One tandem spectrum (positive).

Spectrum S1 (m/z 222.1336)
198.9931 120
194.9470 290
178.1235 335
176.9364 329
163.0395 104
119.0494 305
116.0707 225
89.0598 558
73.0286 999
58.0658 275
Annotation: Ion formula probably C9H20NO5+. Confidence 0.61. Retention time: 26 s.
Candidates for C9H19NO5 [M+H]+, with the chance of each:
- 3-[2-[2-(2-aminoethoxy)ethoxy]ethoxy]propanoic acid, NCCOCCOCCOCCC(=O)O 0.34
- not listed 0.66
Annotated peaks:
- 58.0658 C3H8N+
- 73.0286 C3H5O2+
- 89.0598 C4H9O2+
- 116.0707 C5H10NO2+
- 119.0494 C8H7O+

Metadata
Source given for the study: environmental samples
Acquired on: Q Exactive
Preparation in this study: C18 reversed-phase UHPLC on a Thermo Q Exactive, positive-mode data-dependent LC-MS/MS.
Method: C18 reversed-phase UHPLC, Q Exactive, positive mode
Project: EMP 500 Metabolomics
